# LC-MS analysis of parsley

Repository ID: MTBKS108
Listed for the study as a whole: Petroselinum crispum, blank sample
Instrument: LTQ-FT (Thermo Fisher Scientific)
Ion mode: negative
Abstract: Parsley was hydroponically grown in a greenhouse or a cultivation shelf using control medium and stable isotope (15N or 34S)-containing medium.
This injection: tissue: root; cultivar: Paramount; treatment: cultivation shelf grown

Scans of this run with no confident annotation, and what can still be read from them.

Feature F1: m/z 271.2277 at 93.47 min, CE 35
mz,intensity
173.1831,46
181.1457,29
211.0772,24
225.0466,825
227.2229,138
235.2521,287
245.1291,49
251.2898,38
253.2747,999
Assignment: Best ion formula, uncertain: C16H31O3-. Much of the strong signal is not assigned to this ion.

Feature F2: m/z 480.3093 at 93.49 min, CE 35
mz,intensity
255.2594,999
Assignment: Best ion formula, uncertain: C23H47NO7P-. Much of the strong signal is not assigned to this ion.

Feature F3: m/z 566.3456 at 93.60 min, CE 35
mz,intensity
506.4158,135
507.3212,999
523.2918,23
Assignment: Best ion formula, uncertain: C27H53NO9P-. A better scan would help confirm this. Much of the strong signal is not assigned to this ion.

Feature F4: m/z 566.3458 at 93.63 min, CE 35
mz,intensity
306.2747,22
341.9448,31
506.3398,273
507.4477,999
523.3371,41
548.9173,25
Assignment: Best ion formula, uncertain: C27H53NO9P-. A better scan would help confirm this. Much of the strong signal is not assigned to this ion.

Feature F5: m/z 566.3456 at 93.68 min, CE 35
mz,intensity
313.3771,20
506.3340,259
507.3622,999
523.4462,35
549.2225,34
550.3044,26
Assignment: Best ion formula, uncertain: C27H53NO9P-. A better scan would help confirm this. Much of the strong signal is not assigned to this ion.

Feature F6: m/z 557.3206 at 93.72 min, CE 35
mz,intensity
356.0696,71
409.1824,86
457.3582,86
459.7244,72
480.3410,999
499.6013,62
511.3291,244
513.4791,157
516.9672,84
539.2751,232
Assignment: Ranked ion formulas (unconfirmed): C27H49N4O4S2-, score 0.16. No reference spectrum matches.

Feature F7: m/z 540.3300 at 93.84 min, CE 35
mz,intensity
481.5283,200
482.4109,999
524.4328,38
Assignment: Best ion formula, uncertain: C25H51NO9P-. Much of the strong signal is not assigned to this ion.

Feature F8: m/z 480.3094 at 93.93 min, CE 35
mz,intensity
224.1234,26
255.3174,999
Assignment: Best ion formula, uncertain: C23H47NO7P-. Another ion of the same compound would help confirm this. Much of the strong signal is not assigned to this ion.

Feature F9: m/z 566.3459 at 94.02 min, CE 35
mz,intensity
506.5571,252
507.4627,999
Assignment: Best ion formula, uncertain: C27H53NO9P-. A better scan would help confirm this. Much of the strong signal is not assigned to this ion.

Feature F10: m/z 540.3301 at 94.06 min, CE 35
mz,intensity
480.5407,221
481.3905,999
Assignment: Best ion formula, uncertain: C25H51NO9P-. A better scan would help confirm this. Much of the strong signal is not assigned to this ion.

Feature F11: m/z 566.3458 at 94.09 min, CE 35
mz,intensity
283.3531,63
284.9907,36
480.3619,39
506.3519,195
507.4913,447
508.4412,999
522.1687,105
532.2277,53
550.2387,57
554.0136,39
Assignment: Best ion formula, uncertain: C27H53NO9P-. Much of the strong signal is not assigned to this ion.

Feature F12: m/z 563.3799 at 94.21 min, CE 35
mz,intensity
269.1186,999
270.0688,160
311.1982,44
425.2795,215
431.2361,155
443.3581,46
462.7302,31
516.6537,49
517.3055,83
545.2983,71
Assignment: Ranked ion formulas (unconfirmed): C30H51N4O6-, score 0.09. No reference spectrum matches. The spectrum may be mixed.

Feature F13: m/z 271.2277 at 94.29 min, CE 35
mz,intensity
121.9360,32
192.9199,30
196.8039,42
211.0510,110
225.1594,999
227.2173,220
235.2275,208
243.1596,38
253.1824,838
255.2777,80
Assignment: Best ion formula, uncertain: C16H31O3-. Much of the strong signal is not assigned to this ion.

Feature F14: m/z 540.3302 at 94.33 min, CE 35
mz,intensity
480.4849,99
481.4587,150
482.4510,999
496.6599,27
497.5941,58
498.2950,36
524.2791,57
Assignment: Best ion formula, uncertain: C25H51NO9P-. Much of the strong signal is not assigned to this ion.

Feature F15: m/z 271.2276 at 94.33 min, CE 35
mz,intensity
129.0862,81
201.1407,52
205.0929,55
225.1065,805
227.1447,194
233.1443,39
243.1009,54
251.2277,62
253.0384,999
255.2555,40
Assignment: Best ion formula, uncertain: C16H31O3-. Much of the strong signal is not assigned to this ion.

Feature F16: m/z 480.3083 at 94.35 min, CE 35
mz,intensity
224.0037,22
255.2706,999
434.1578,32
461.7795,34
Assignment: Ranked ion formulas (unconfirmed): C23H47NO7P-, score 0.55. Top candidate: [M-H]- of C23H48NO7P. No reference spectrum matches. The spectrum may be mixed.

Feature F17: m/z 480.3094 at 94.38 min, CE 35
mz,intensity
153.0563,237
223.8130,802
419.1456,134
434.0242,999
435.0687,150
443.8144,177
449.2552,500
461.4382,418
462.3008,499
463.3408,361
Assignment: Best ion formula, uncertain: C23H47NO7P-. Another ion of the same compound would help confirm this. Much of the strong signal is not assigned to this ion. The spectrum may be mixed.

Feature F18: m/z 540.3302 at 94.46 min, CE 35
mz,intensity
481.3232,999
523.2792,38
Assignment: Ion formula C25H51NO9P-; adduct and structure open. A better scan would help confirm this.

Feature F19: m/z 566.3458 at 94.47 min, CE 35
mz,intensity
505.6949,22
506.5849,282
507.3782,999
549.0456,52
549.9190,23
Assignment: Best ion formula, uncertain: C27H53NO9P-.

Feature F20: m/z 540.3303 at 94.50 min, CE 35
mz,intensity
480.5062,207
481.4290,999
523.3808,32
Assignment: Ion formula C25H51NO9P-; adduct and structure open. A better scan would help confirm this. Much of the strong signal is not assigned to this ion.

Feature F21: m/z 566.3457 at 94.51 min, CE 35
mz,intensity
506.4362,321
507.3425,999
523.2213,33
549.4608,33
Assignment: Best ion formula, uncertain: C27H53NO9P-. A better scan would help confirm this.

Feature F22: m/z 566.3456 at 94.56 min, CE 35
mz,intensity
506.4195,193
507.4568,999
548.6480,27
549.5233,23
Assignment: Best ion formula, uncertain: C27H53NO9P-. A better scan would help confirm this. Much of the strong signal is not assigned to this ion.

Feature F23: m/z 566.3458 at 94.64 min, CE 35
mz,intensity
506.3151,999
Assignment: Best ion formula, uncertain: C27H53NO9P-. A better scan would help confirm this. Much of the strong signal is not assigned to this ion.

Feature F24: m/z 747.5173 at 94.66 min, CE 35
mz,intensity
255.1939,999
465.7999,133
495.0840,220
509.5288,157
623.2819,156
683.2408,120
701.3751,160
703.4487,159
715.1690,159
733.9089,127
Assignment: Best ion formula, uncertain: C40H76O10P-. Much of the strong signal is not assigned to this ion. The spectrum may be mixed.

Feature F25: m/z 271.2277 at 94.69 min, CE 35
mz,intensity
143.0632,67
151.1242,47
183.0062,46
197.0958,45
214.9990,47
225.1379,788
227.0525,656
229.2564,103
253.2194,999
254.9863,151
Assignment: Best ion formula, uncertain: C16H31O3-. Much of the strong signal is not assigned to this ion.

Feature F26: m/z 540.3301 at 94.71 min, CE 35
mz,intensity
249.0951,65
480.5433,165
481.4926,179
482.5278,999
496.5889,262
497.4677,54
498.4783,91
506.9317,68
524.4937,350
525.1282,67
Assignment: Best ion formula, uncertain: C25H51NO9P-. A better scan would help confirm this. Much of the strong signal is not assigned to this ion.

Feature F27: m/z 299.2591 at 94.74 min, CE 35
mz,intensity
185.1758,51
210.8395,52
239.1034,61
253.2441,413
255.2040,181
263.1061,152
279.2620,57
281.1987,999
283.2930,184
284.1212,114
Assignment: Best ion formula, uncertain: C18H35O3-. Much of the strong signal is not assigned to this ion.

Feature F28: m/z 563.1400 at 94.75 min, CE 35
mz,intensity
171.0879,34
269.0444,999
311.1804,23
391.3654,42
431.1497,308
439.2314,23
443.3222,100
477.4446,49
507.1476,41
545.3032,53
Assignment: Best ion formula, uncertain: C26H27O14-. Confidence 0.89. The spectrum may be mixed.
Possible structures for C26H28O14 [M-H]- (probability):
  Apiin, O=c1cc(-c2ccc(O)cc2)oc2cc(OC3OC(CO)C(O)C(O)C3OC3OCC(O)(CO)C3O)cc(O)c12, p=0.17
  O=c1cc(-c2ccc(OC3OC(CO)C(OC4OC(CO)C(O)C4O)C(O)C3O)cc2)oc2cc(O)cc(O)c12, p=0.05
  O=c1cc(OC2OC(CO)C(O)C(O)C2OC2OCC(O)(CO)C2O)cc2oc(-c3ccc(O)cc3)cc(O)c1-2, p=0.04
  O=c1cc(-c2ccc(O)cc2)oc2cc(OC3OC(CO)C(OC4OCC(O)(CO)C4O)C(O)C3O)cc(O)c12, p=0.03
  O=c1cc(-c2ccc(O)cc2)oc2cc(OC3OC(CO)C(O)C(O)C3OC3OCC(O)C(O)C3O)cc(O)c12, p=0.03
  not listed, p=0.68

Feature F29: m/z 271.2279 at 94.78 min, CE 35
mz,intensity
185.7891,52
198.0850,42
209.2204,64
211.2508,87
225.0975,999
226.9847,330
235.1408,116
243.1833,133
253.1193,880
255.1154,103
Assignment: Best ion formula, uncertain: C16H31O3-. Much of the strong signal is not assigned to this ion.

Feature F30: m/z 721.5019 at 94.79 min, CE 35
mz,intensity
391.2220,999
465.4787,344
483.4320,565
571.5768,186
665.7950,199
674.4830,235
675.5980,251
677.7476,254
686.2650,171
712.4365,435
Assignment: Ion formula C38H74O10P-; adduct and structure open.

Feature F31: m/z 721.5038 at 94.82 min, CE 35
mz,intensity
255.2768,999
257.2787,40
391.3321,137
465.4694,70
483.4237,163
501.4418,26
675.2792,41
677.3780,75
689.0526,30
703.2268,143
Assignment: Ion formula C38H74O10P-; adduct and structure open. A better scan would help confirm this. Much of the strong signal is not assigned to this ion.

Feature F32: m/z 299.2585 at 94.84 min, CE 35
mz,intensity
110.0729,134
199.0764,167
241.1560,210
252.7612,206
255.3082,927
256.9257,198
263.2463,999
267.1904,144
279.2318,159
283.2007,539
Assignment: Best ion formula, uncertain: C18H35O3-. Much of the strong signal is not assigned to this ion.

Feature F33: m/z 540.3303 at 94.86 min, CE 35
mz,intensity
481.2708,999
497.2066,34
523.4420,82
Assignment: Best ion formula, uncertain: C25H51NO9P-. A better scan would help confirm this. Much of the strong signal is not assigned to this ion.

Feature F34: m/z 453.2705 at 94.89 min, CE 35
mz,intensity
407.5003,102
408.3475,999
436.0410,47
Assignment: Best ion formula, uncertain: C22H37N4O6-. A better scan would help confirm this. Much of the strong signal is not assigned to this ion.
